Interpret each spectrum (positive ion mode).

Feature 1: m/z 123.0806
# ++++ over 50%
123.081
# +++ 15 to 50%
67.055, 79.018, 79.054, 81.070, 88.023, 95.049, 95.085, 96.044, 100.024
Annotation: C8H11O+; most likely C8H10O as [M+H]+. No structure assigned. Retention time: 1.6 min.

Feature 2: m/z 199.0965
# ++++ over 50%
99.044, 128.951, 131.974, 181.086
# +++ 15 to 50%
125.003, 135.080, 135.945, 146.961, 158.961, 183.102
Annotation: Composition C10H15O4+; not identified further. A better scan would help confirm this. Much of the strong signal is not assigned to this ion. Retention time: 1.6 min.

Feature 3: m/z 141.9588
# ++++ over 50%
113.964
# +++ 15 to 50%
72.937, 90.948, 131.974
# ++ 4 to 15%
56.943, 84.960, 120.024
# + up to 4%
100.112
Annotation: Reads as inorganic or metal-containing ion. Estimated probability 0.80. Retention time: 1.7 min.

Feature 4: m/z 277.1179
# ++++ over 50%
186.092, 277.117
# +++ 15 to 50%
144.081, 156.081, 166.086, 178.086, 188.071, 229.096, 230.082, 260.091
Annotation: Mass differences fit NH3 to 260.091. Fragments with one fitting formula: 156.081 C11H10N+, 144.081 C10H10N+. No confident formula. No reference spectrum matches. Retention time: 1.6 min.

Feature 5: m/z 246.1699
# ++++ over 50%
86.096 [C5H12N+ (C7H12O4 lost)], 156.081
# +++ 15 to 50%
188.071, 224.927
# ++ 4 to 15%
60.081 [C3H10N+ (C9H14O4 lost)], 87.100, 124.087, 174.092, 183.102 [C10H15O3+ (C2H9NO lost)], 230.081
Annotation: Ion formula probably C12H24NO4+. Estimated probability 0.81. Retention time: 1.6 min.

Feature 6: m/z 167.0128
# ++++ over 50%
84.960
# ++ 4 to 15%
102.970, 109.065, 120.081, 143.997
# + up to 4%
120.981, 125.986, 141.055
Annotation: Reads as inorganic or metal-containing ion. Estimated probability 0.80. Retention time: 1.6 min.

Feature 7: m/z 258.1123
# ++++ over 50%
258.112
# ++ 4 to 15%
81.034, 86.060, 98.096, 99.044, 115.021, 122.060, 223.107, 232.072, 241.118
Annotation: Composition C15H16NO3+; not identified further. A better scan would help confirm this. Retention time: 1.6 min.

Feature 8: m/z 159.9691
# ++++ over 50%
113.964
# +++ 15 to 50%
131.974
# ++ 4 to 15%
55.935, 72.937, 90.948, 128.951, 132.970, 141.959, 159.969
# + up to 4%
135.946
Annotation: Reads as inorganic or metal-containing ion. Estimated probability 0.80. Retention time: 1.6 min.

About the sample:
Organism or sample type: Homo sapiens
Acquired on: Q Exactive
Sample: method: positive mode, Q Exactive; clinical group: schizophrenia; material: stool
Study: Schizophrenia and aging study
Repository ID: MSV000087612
